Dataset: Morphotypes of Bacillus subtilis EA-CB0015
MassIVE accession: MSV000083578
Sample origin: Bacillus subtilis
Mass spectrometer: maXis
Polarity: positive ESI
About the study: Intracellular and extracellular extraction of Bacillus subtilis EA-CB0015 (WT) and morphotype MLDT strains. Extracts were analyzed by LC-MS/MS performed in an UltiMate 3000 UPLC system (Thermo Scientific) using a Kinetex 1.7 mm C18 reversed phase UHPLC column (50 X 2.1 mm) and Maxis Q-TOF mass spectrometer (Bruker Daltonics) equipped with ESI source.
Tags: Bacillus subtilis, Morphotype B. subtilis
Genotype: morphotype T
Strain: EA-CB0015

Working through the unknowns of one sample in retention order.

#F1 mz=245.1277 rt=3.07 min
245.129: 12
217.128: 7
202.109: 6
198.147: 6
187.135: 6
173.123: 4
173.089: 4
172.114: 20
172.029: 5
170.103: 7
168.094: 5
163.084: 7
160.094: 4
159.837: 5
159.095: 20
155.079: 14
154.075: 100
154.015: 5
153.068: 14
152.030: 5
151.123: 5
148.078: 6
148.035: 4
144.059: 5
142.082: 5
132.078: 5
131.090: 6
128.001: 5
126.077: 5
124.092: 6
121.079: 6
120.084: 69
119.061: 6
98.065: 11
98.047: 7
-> C14H17N2O2+; most likely C14H16N2O2 as [M+H]+. No structure assigned. Some main peaks are unassigned, so the spectrum may be mixed.

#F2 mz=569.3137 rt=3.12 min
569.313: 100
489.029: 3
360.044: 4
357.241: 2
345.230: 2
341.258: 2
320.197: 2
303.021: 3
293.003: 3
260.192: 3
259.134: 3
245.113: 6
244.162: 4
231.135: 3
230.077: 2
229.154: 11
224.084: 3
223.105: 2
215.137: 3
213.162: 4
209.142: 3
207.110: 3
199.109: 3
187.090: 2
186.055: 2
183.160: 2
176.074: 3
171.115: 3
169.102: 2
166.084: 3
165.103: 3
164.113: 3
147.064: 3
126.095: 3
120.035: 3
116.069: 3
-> Small ions: 169.102 C13H13+.

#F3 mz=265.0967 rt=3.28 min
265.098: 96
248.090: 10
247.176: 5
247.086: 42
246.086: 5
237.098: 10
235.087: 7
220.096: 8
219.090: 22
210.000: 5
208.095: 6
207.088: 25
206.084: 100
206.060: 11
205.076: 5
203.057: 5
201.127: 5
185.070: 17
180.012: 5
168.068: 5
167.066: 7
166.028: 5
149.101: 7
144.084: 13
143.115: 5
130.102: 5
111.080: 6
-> [M+H]+ of C16H12N2O2, probably Perlolyrine, OCc1ccc(-c2nccc3c2[nH]c2ccccc23)o1.
Annotated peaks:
m/z 185.070 C11H9N2O+ (loss of C5H4O)
m/z 205.076 C14H9N2+ (loss of C2H4O2)
m/z 206.060 C14H8NO+ (loss of C2H5NO)
m/z 219.090 C15H11N2+ (loss of CH2O2)
m/z 235.087 C15H11N2O+ (loss of CH2O)
m/z 247.086 C16H11N2O+ (loss of H2O)
m/z 265.098 C16H13N2O2+ (precursor)
Ranked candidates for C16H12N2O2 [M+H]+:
Perlolyrine, OCc1ccc(-c2nccc3c2[nH]c2ccccc23)o1 (72%)
not listed (28%)
